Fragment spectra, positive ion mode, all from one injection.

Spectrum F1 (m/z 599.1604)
167.0713 (13, C9H11O3+), 181.0499 (100, C9H9O4+), 182.0541 (10), 209.0817 (25, C11H13O4+), 210.0837 (3), 355.1030 (3), 401.1072 (2), 581.1497 (7, C26H29O15+ (loss of H2O))
Assignment: Ion formula probably C26H31O16+. Retention 168 s.

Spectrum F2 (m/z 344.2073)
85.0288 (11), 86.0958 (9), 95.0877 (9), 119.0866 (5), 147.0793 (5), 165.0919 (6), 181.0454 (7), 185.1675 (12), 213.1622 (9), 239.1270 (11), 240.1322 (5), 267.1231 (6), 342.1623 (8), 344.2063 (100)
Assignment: Ion formula probably C17H30NO6+. This spectrum alone may not be enough to confirm it. Retention 168 s.

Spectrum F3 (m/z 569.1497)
137.0601 (4, C8H9O2+), 151.0399 (21, C8H7O3+), 167.0707 (10, C9H11O3+), 179.0702 (12, C10H11O3+), 181.0504 (100, C9H9O4+), 182.0529 (7), 209.0802 (8, C11H13O4+), 210.0880 (3), 213.1225 (3), 551.1335 (7), 552.1559 (3), 566.2100 (3), 566.2922 (5), 567.2653 (3)
Assignment: Ion C25H29O15+, likely [M+H]+ of C25H28O15; structure open. Retention 169 s.
Ranked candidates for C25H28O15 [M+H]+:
  Tarenninoside A, COc1cc(C(=O)OCC2OC(OC3OC=C(C(=O)O)C4CC=C(C(=O)O)C34)C(O)C(O)C2O)cc(OC)c1O: 0.10
  something else: 0.90

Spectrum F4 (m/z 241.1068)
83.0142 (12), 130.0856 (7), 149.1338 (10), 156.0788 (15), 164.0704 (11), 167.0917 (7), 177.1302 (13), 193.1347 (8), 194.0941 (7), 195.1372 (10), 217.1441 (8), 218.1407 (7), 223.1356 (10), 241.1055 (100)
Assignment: Ion formula probably C12H17O5+. Retention 170 s.

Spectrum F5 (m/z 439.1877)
116.0730 (13), 147.0444 (77, C9H7O2+), 162.0923 (10, C10H12NO+), 201.0598 (16), 204.1018 (51, C12H14NO2+), 257.0677 (14, C14H11NO4+•), 274.1878 (13), 292.1981 (36), 323.0869 (16), 324.0982 (10, C19H16O5+•), 422.1606 (21, C24H24NO6+ (loss of NH3)), 423.1649 (15, C24H25NO6+•), 437.2356 (25), 439.1874 (100, precursor)
Assignment: Ion formula probably C24H27N2O6+. A better scan would help confirm this. Retention 171 s.

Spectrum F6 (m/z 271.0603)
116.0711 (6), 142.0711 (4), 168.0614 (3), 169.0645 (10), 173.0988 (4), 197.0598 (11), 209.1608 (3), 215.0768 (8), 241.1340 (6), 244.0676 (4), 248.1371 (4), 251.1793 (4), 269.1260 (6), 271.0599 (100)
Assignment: Composition C15H11O5+; not identified further. Retention 172 s.

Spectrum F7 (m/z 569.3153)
151.0392 (20, C8H7O3+), 167.0723 (12), 179.0688 (7), 181.0494 (43, C9H9O4+), 209.0803 (8), 271.0554 (8), 272.0648 (11), 434.1340 (5), 566.2803 (6), 566.3129 (7), 567.2198 (7), 567.2659 (5), 567.3000 (4), 569.3118 (100, precursor)
Assignment: [M+Na]+ of C24H50O13, probably dodecaethylene glycol, OCCOCCOCCOCCOCCOCCOCCOCCOCCOCCOCCOCCO. Another ion of the same compound would help confirm this. Retention 172 s.

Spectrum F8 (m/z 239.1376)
84.0827 (7), 123.1146 (7), 130.0861 (6, C6H12NO2+), 134.0970 (66, C9H12N+), 135.1020 (12), 139.0778 (6), 148.0493 (6), 165.0535 (7), 179.1127 (7), 193.1287 (11), 197.1280 (26, C10H17N2O2+ (loss of C2H2O)), 206.1574 (6), 221.1249 (5), 239.1398 (100, precursor)
Assignment: Ion C12H19N2O3+, likely [M+H]+ of C12H18N2O3; structure open. Likely class: Carboxylic acids and derivatives. A better scan would help confirm this. Retention 175 s.
Ranked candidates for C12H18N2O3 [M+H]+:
  CC(=O)NC(CCCCn1cccc1)C(=O)O (in silico): 0.12
  CC(=O)c1cccn1CCCCC(N)C(=O)O (in silico): 0.05
  something else: 0.83

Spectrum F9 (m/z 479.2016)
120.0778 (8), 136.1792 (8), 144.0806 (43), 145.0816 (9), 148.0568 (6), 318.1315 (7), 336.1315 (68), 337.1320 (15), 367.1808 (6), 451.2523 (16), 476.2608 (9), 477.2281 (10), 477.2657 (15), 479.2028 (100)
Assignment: Low-mass fragments fit 144.0806 C10H10N+. Formula: undetermined. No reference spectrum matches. Retention 175 s.

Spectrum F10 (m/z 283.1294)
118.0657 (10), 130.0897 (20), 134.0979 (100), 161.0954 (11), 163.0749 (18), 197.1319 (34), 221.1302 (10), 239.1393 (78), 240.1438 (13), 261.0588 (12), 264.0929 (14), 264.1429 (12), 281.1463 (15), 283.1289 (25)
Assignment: Ion formula probably C13H19N2O5+. A better scan would help confirm this. Retention 175 s.

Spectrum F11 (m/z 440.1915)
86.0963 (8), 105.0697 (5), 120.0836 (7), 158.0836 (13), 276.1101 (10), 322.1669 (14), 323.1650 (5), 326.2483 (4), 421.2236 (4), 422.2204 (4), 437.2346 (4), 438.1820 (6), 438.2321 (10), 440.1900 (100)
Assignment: Low-mass fragments fit 105.0697 C8H9+, 86.0963 C5H12N+. Commonly read as 86.0963 (leucine or isoleucine immonium), though other structures fit. Formula: undetermined. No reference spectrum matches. Retention 176 s.

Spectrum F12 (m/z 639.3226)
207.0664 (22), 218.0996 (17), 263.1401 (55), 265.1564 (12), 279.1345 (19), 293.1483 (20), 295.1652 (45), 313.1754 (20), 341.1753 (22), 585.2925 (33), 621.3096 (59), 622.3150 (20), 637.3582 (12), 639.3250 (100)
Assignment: Losses from the precursor: H2O to 621.3096, 3 H2O to 585.2925. Formula: undetermined. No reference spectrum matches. Retention 176 s.

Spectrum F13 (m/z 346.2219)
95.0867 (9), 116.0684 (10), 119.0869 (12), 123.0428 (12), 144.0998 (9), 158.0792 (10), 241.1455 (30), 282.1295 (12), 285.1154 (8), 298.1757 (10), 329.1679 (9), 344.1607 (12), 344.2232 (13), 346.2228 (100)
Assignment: Ion formula probably C17H32NO6+. This spectrum alone may not be enough to confirm it. Retention 176 s.

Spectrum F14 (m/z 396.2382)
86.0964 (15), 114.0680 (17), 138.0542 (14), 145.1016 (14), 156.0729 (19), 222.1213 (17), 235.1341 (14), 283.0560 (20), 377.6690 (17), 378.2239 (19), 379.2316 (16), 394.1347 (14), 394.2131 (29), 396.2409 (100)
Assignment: Ion formula probably C21H34NO6+. Retention 179 s.

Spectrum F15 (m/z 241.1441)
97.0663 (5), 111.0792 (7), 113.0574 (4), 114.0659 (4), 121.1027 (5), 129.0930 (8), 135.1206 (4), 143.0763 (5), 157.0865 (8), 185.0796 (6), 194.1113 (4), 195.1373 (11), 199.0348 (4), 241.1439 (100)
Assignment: Composition C13H21O4+; not identified further. A better scan would help confirm this. Retention 180 s.

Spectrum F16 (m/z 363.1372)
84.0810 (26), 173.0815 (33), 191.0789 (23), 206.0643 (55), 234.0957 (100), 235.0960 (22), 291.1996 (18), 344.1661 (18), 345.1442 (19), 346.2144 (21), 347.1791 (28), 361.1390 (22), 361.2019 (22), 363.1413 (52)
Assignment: Losses from the precursor: C5H7NO3 to 234.0957. Low-mass fragments fit 84.0810 C5H10N+. Commonly read as 84.0810 (lysine or pipecolate immonium), though other structures fit. Formula: undetermined. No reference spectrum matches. Retention 181 s.

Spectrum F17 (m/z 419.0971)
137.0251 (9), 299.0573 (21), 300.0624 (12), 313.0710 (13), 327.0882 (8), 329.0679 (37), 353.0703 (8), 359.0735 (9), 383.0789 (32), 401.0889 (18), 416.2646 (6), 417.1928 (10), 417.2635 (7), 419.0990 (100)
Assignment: Losses from the precursor: H2O to 401.0889. Formula: undetermined. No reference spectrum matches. Retention 182 s.

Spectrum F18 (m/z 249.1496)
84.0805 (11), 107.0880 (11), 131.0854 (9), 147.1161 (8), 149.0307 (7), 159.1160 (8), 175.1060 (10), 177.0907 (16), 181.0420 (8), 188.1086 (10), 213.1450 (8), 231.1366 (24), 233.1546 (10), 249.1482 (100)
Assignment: Low-mass fragments fit 131.0854 C10H11+. Formula: undetermined. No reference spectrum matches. Retention 183 s.

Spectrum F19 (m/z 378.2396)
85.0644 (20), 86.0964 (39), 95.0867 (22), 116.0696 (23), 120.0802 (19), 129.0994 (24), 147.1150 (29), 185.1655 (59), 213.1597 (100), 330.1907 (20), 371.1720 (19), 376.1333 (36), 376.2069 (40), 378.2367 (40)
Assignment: Ion formula probably C20H32N3O4+. Retention 185 s.

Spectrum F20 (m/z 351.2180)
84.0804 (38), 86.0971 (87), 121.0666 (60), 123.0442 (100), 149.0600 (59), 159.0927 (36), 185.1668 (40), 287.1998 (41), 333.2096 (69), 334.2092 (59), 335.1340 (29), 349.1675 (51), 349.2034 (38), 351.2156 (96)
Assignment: Losses from the precursor: H2O to 333.2096. Low-mass fragments fit 86.0971 C5H12N+, 84.0804 C5H10N+. Commonly read as 86.0971 (leucine or isoleucine immonium), 84.0804 (lysine or pipecolate immonium), though other structures fit. Formula: undetermined. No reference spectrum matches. Retention 185 s.

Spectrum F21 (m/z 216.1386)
107.0821 (7), 133.0998 (16), 143.0817 (8), 151.1153 (7), 153.0988 (8), 157.0827 (7), 169.1245 (8), 172.0773 (12, C11H10NO+ (loss of C3H8)), 172.1176 (7), 173.0845 (10, C11H11NO+•), 175.1010 (8), 201.1157 (66, C13H15NO+•), 206.1138 (8), 216.1376 (100, precursor)
Assignment: Ion C14H18NO+, likely [M+H]+ of C14H17NO; structure open. Retention 186 s.

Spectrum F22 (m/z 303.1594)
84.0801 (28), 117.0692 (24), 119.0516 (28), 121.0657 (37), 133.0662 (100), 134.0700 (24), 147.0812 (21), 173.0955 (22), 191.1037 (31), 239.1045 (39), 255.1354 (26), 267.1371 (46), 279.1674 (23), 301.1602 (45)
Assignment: Losses from the precursor: 2 H2O to 267.1371. Low-mass fragments fit 121.0657 C8H9O+, 84.0801 C5H10N+. Commonly read as 84.0801 (lysine or pipecolate immonium), though other structures fit. Formula: undetermined. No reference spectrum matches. Retention 186 s.

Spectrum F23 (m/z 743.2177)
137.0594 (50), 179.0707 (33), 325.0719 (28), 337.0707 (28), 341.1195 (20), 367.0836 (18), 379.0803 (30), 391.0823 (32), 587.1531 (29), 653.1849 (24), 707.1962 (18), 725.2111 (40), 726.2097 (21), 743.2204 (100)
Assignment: Losses from the precursor: H2O to 725.2111, 2 H2O to 707.1962. Ranked ion formulas (unconfirmed): C34H40NaO17+, score 0.22. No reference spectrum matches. Retention 187 s.

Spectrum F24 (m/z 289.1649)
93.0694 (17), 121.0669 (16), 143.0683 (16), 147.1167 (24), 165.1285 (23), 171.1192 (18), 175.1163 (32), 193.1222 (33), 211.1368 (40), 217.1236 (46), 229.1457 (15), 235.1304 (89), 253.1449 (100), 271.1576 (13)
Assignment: Ion formula probably C14H25O6+. Retention 189 s.

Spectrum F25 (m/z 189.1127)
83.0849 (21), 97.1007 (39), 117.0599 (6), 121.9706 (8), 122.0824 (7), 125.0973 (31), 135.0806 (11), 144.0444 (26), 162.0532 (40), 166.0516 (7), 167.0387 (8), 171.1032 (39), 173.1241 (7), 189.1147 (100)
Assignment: Losses from the precursor: H2O to 171.1032, 3 H2O to 135.0806, CH2O2 + H2O to 125.0973. Low-mass fragments fit 125.0973 C8H13O+, 97.1007 C7H13+, 83.0849 C6H11+. Formula: undetermined. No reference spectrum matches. Retention 189 s.

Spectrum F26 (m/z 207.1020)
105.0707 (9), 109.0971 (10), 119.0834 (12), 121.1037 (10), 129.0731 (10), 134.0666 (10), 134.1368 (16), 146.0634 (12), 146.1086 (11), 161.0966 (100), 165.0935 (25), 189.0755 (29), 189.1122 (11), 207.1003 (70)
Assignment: Ion C12H15O3+, likely [M+H]+ of C12H14O3; structure open. Retention 190 s.

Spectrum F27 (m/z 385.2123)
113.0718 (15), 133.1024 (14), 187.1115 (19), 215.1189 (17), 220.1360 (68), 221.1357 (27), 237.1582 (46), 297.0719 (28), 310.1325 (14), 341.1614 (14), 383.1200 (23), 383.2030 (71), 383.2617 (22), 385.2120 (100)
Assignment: Ion formula probably C22H29N2O4+. A better scan would help confirm this. Retention 192 s.

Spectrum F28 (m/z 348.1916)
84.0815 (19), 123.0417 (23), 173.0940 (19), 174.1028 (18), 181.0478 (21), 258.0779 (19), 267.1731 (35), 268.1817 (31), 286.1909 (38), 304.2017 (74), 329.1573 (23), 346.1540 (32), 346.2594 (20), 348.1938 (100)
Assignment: Losses from the precursor: CO2 to 304.2017. Low-mass fragments fit 84.0815 C5H10N+. Commonly read as 84.0815 (lysine or pipecolate immonium), though other structures fit. Ranked ion formulas (unconfirmed): C18H26N3O4+, score 0.20. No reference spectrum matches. Retention 193 s.

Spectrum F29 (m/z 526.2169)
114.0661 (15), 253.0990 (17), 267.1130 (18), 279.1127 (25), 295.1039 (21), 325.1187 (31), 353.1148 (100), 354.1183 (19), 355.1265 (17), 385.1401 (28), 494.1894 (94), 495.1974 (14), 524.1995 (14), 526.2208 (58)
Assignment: Losses from the precursor: CH4O to 494.1894. Formula: undetermined. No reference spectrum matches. Retention 195 s.

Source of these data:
Sample origin: Mus musculus
Instrument: maXis
Study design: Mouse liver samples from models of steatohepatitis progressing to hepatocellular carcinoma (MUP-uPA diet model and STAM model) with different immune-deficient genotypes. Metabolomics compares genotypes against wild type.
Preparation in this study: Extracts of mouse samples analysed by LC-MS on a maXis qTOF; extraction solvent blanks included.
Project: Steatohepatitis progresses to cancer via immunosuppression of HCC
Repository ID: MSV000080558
